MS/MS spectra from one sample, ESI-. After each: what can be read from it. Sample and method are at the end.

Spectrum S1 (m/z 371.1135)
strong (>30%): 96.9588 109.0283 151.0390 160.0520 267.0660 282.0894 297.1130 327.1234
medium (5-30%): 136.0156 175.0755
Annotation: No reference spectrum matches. No formula scored well. Mass differences fit CO2 to 327.1234, C2H2O3 to 297.1130. Collision energy 27.5.

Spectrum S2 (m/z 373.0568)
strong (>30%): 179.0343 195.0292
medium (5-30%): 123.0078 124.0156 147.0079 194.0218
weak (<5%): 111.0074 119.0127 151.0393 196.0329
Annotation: C18H13O9-; most likely C18H14O9 as [M-H]-. No structure assigned. Collision energy 27.5.

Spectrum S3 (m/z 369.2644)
strong (>30%): 277.1811 295.1916 [C17H27O4- loss of C4H10O] 295.2278 [C18H31O3- loss of C3H6O2]
medium (5-30%): 59.0125 91.0388 195.1382 277.2162 278.1846 296.2313
weak (<5%): 296.1950
Annotation: The ion is C21H37O5-. Collision energy 27.5.

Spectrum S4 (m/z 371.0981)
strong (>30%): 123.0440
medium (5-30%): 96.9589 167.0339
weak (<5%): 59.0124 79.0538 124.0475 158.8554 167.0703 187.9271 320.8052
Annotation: C16H19O10-; most likely C16H20O10 as [M-H]-. No structure assigned. Collision energy 27.5.

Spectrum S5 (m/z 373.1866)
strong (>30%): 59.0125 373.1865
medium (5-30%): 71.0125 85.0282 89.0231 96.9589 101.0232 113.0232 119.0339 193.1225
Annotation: Tentative composition C18H29O8-. This spectrum alone may not be enough to confirm it. Collision energy 27.5.

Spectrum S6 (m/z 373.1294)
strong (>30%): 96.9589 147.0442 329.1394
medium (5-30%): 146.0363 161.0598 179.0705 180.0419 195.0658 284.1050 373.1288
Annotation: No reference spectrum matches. No formula scored well. Mass differences fit CO2 to 329.1394. Collision energy 27.5.

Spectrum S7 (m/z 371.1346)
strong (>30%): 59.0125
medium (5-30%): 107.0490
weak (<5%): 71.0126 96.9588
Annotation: Tentative composition C17H23O9-. Collision energy 27.5.

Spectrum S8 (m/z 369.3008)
strong (>30%): 307.3007 [C21H39O- loss of CH2O3] 369.3007 [C22H41O4- (precursor)]
medium (5-30%): 351.2902
weak (<5%): 62.9209 87.0076 105.0184 281.2488 308.3037 311.1684 325.3123
Annotation: [M-H]- of C22H42O4; probably Docosanedioate, O=C(O)CCCCCCCCCCCCCCCCCCCCC(=O)O or a near isomer. Class: Fatty Acyls. Collision energy 27.5.
Chance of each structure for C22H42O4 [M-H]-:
  Docosanedioate, O=C(O)CCCCCCCCCCCCCCCCCCCCC(=O)O 74%
  not listed 26%

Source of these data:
Species named by the depositors: Taraxacum mongolicum
Acquired on: Q Exactive
Project: Reference metabolome of Taraxacum mongolicum, several tissues, redundant spectra removed
